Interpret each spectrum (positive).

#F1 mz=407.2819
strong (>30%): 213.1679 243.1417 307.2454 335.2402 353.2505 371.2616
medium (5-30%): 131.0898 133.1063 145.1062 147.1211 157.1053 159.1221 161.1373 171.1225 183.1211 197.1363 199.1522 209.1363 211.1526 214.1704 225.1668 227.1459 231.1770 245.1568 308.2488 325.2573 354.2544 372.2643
Ion formula C24H39O5+; adduct and structure open. A better scan would help confirm this. Elutes at 5.1 min.

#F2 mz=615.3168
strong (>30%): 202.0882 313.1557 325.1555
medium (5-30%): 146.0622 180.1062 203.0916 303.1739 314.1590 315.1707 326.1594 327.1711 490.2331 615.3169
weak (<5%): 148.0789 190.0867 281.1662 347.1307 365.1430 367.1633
Tentatively Urobilinogen, CCC1=C(C)C(Cc2[nH]c(Cc3[nH]c(CC4NC(=O)C(C)=C4CC)c(C)c3CCC(=O)O)c(CCC(=O)O)c2C)NC1=O (C33H44N4O6, [M+Na]+). (p = 0.57). Elutes at 5.5 min.
Fragment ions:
- m/z 146.0622 C9H8NO+
- m/z 202.0882 C12H12NO2+
- m/z 615.3169 C33H44N4NaO6+ (precursor)
Possible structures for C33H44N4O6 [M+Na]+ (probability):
- 0.57 Urobilinogen, CCC1=C(C)C(Cc2[nH]c(Cc3[nH]c(CC4NC(=O)C(C)=C4CC)c(C)c3CCC(=O)O)c(CCC(=O)O)c2C)NC1=O
- 0.16 CCC1=C(C)C(Cc2[nH]c(Cc3[nH]c(CC4NC(=O)C(CC)=C4C)c(C)c3CCC(=O)O)c(CCC(=O)O)c2C)NC1=O
- 0.27 other

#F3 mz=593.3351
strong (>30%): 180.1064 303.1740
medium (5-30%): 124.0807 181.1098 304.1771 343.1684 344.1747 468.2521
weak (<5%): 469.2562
Ion formula C33H45N4O6+; adduct and structure open. Elutes at 5.5 min.

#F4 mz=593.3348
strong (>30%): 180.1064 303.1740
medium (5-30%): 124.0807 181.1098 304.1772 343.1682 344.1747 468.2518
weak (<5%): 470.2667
Ion formula C33H45N4O6+; adduct and structure open. Elutes at 5.5 min.

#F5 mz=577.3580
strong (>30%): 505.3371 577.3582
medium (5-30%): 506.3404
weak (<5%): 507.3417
Ion C27H54NaO11+, likely [M+Na]+ of C27H54O11; structure open. This ion alone may not settle the call. (p = 0.89). Elutes at 5.5 min.

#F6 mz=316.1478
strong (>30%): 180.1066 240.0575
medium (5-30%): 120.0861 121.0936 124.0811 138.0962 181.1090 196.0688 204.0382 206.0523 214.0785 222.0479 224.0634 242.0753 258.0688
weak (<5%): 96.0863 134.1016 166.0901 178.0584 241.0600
Probably not a sample metabolite as such: calcium adduct ion, CaC13H26NO5+. (p = 0.51). Elutes at 5.5 min.

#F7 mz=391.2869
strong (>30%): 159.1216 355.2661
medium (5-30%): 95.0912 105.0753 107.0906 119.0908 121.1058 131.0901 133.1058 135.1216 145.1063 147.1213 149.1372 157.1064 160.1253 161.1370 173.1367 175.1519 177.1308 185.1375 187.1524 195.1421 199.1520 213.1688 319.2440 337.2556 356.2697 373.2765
Ion formula C24H39O4+; adduct and structure open. A better scan would help confirm this. Much of the strong signal is not assigned to this ion. Elutes at 5.1 min.

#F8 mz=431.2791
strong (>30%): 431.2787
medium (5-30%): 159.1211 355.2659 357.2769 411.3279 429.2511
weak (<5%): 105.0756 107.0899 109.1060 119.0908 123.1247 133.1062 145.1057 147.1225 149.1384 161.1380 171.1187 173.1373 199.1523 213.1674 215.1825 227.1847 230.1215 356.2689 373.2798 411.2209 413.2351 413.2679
Tentative composition C24H40NaO5+. Elutes at 5.6 min.

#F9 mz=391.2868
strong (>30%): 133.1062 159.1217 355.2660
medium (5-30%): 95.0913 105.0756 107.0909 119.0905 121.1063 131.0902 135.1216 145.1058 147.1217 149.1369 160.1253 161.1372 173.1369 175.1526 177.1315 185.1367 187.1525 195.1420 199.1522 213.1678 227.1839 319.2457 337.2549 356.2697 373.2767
Ion formula C24H39O4+; adduct and structure open. A better scan would help confirm this. Much of the strong signal is not assigned to this ion. Elutes at 5.2 min.

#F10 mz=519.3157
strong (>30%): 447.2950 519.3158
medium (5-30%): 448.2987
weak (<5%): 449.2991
Ion C24H48NaO10+, likely [M+Na]+ of C24H48O10; structure open. Class: Carboxylic acids and derivatives. (p = 0.85). Elutes at 5.2 min.
Possible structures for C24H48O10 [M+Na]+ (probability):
- 0.22 CC(O)COC(C)COC(C)COC(C)COC(C)COC(C)COC(C)COCCC(=O)O
- 0.04 CC(O)COC(C)COC(C)COC(C)COC(C)COC(C)COC(C)COC(C)C(=O)O (in silico)
- 0.03 CCCCCCCOCCOCCOCCOCCOCCOCCOCCOCCC(=O)O
- 0.03 CC(CO)OCC(C)OCC(C)OCC(C)OCC(C)OCC(C)OCC(C)OCCC(=O)O (in silico)
- 0.68 other

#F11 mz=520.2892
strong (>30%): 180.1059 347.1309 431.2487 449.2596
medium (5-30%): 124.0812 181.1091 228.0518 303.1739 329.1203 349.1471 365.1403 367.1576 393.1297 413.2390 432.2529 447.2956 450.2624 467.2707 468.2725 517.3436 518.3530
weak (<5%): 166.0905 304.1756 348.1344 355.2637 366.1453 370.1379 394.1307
Ion C27H47KNO4S+, likely [M+K]+ of C27H47NO4S; structure open. Class: Steroids and steroid derivatives. This ion alone may not settle the call. (p = 0.88). Elutes at 5.6 min.
Fragment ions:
- m/z 166.0905 C6H16NO2S+
- m/z 180.1059 C7H18NO2S+
- m/z 303.1739 C17H28KO2+
- m/z 329.1203 C14H26KO4S+
- m/z 447.2956 C27H43O3S+ loss of H4KNO

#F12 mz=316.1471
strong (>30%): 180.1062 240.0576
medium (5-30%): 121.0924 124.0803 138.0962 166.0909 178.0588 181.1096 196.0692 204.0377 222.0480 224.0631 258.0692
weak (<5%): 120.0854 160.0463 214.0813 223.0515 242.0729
Probably not a sample metabolite as such: calcium adduct ion, CaC13H26NO5+. (p = 0.51). Elutes at 5.5 min.

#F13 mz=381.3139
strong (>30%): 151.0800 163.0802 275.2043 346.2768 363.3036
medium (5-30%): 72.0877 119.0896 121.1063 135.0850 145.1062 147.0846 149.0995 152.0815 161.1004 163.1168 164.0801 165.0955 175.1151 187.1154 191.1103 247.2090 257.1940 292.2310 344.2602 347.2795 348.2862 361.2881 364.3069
Tentative composition C22H41N2O3+. A better scan would help confirm this. Much of the strong signal is not assigned to this ion. Elutes at 5.3 min.

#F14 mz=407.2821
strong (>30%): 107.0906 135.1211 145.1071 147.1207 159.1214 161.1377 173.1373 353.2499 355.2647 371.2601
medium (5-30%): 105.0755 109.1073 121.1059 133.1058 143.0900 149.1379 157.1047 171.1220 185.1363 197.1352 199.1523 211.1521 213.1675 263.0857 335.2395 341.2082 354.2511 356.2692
Ion formula C24H39O5+; adduct and structure open. A better scan would help confirm this. Much of the strong signal is not assigned to this ion. Elutes at 5.3 min.

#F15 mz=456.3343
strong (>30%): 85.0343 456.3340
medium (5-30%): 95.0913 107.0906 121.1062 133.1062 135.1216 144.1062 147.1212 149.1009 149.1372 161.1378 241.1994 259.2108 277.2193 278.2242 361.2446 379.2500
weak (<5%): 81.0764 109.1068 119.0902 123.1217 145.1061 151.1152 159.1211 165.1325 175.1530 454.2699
Tentative composition C25H46NO6+. Elutes at 5.6 min.

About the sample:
Organism: Mus musculus
MS platform: impact
Latitude and longitude as deposited: 32.84 N, 117.26 W
Infection phase: post
Treatment: Trypanosoma cruzi infection (CL+Luc)
Method: LC-MS C18 positive ESI, maXis Impact
Material: feces
Health: Chagas disease (infected)
Time: day 35 post-infection
Extract: 50% methanol
